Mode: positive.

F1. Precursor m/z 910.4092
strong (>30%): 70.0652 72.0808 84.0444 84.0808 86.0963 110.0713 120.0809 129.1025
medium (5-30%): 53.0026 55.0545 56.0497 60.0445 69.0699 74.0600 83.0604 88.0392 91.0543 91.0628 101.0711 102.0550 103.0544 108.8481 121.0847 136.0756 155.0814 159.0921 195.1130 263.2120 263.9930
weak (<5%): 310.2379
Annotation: Tentative composition C46H61KN7O10+. This ion alone may not settle the call. Elutes at 306 s.
Peak formulas, by exact mass: 263.2120: C16H27N2O+; 195.1130: C10H15N2O2+; 159.0921: C10H11N2+; 155.0814: C7H11N2O2+; 136.0756: C8H10NO+; 129.1025: C6H13N2O+; 120.0809: C8H10N+; 110.0713: C5H8N3+; 103.0544: C8H7+; 102.0550: C4H8NO2+; 101.0711: C4H9N2O+; 91.0543: C7H7+; 88.0392: C3H6NO2+; 86.0963: C5H12N+; 84.0808: C5H10N+; 84.0444: C4H6NO+; 83.0604: C4H7N2+; 74.0600: C3H8NO+; 72.0808: C4H10N+; 70.0652: C4H8N+; 69.0699: C5H9+; 60.0445: C2H6NO+; 56.0497: C3H6N+; 55.0545: C4H7+; 53.0026: C3HO+

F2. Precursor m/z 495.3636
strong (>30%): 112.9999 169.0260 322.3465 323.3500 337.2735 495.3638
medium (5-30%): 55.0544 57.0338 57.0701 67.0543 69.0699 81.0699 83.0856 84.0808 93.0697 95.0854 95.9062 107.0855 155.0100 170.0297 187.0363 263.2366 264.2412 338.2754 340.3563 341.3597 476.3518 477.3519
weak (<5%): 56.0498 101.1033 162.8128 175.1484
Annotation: Likely the lipid LPE O-20:1 (C25H52NO6P, [M+H]+). What was isolated is the M+1 isotope of that ion. Elutes at 535 s.

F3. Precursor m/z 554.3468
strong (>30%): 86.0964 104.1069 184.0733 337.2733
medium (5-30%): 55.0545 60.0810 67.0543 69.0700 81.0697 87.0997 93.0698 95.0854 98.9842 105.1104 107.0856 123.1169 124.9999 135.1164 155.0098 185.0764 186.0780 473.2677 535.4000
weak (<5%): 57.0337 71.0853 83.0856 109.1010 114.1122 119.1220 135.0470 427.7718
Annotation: Tentative composition C26H53NO9P+. Class: Glycerophospholipids. Elutes at 525 s.
Peak formulas, by exact mass: 473.2677: C24H42O7P+ loss of C2H11NO2; 337.2733: C21H37O3+; 184.0733: C5H15NO4P+; 155.0098: C3H8O5P+; 135.1164: C10H15+; 124.9999: C2H6O4P+; 123.1169: C9H15+; 109.1010: C8H13+; 107.0856: C8H11+; 104.1069: C5H14NO+; 98.9842: H4O4P+; 95.0854: C7H11+; 93.0698: C7H9+; 86.0964: C5H12N+; 83.0856: C6H11+; 81.0697: C6H9+; 69.0700: C5H9+; 67.0543: C5H7+; 60.0810: C3H10N+; 57.0337: C3H5O+; 55.0545: C4H7+

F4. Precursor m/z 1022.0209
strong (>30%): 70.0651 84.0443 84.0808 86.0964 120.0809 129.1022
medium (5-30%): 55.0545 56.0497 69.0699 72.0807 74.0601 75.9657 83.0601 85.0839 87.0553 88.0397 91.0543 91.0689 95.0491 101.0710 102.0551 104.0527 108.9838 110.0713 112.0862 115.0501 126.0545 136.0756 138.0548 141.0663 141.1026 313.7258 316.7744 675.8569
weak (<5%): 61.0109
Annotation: Fragments with one fitting formula: 141.1026 C7H13N2O+, 141.0663 C6H9N2O2+, 138.0548 C7H8NO2+, 136.0756 C8H10NO+, 129.1022 C6H13N2O+, 120.0809 C8H10N+, 115.0501 C4H7N2O2+, 110.0713 C5H8N3+, 102.0551 C4H8NO2+, 101.0710 C4H9N2O+, 95.0491 C6H7O+, 91.0543 C7H7+, 88.0397 C3H6NO2+, 87.0553 C3H7N2O+, 86.0964 C5H12N+, 84.0808 C5H10N+, 84.0443 C4H6NO+, 83.0601 C4H7N2+, 74.0601 C3H8NO+, 72.0807 C4H10N+, 70.0651 C4H8N+, 69.0699 C5H9+, 56.0497 C3H6N+, 55.0545 C4H7+. Possible markers: 136.0756 (tyrosine immonium), 120.0809 (phenylalanine immonium), 110.0713 (histidine immonium). No confident formula. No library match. Elutes at 320 s.

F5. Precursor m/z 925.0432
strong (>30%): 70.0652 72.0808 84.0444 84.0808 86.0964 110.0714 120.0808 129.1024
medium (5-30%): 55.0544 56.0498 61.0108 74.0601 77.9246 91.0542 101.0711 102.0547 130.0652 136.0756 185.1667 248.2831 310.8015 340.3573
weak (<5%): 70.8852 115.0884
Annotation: Fragments with one fitting formula: 136.0756 C8H10NO+, 130.0652 C9H8N+, 129.1024 C6H13N2O+, 120.0808 C8H10N+, 110.0714 C5H8N3+, 102.0547 C4H8NO2+, 101.0711 C4H9N2O+, 91.0542 C7H7+, 86.0964 C5H12N+, 84.0808 C5H10N+, 84.0444 C4H6NO+, 74.0601 C3H8NO+, 72.0808 C4H10N+, 70.0652 C4H8N+, 56.0498 C3H6N+, 55.0544 C4H7+. Possible markers: 120.0808 (phenylalanine immonium), 110.0714 (histidine immonium), 86.0964 (leucine or isoleucine immonium). No confident formula. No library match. Elutes at 305 s.

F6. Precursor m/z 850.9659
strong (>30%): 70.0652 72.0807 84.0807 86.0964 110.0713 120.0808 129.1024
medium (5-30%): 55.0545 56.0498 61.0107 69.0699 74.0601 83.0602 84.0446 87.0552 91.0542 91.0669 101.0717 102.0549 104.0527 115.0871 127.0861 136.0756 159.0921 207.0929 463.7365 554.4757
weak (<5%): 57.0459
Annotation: Fragments with one fitting formula: 159.0921 C10H11N2+, 136.0756 C8H10NO+, 129.1024 C6H13N2O+, 120.0808 C8H10N+, 115.0871 C5H11N2O+, 110.0713 C5H8N3+, 102.0549 C4H8NO2+, 91.0542 C7H7+, 87.0552 C3H7N2O+, 86.0964 C5H12N+, 84.0807 C5H10N+, 84.0446 C4H6NO+, 83.0602 C4H7N2+, 74.0601 C3H8NO+, 72.0807 C4H10N+, 70.0652 C4H8N+, 69.0699 C5H9+, 56.0498 C3H6N+, 55.0545 C4H7+. Possible markers: 136.0756 (tyrosine immonium), 120.0808 (phenylalanine immonium), 110.0713 (histidine immonium). No confident formula. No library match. Elutes at 317 s.

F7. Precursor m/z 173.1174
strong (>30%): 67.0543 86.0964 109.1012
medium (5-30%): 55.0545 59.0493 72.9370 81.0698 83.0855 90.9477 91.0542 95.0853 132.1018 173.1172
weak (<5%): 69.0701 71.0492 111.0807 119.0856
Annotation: Precursor loses CH2O2 + H2O to 109.1012. Fragments with one fitting formula: 132.1018 C6H14NO2+, 109.1012 C8H13+, 95.0853 C7H11+, 83.0855 C6H11+, 81.0698 C6H9+, 67.0543 C5H7+, 59.0493 C3H7O+, 55.0545 C4H7+. No confident formula. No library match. Elutes at 384 s.

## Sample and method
Organism or sample type: Mus musculus
MS platform: Q Exactive
Preparation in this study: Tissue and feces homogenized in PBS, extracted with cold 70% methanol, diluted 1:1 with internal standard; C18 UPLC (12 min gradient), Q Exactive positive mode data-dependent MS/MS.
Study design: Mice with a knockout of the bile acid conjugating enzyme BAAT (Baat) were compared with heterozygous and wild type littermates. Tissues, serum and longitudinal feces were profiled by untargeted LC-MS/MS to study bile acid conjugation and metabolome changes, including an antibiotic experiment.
Sample metadata: extract: 70% methanol; material: cecum
Title: BAAT knockout mouse metabolome
Tags: Mouse, bile acid, BAAT
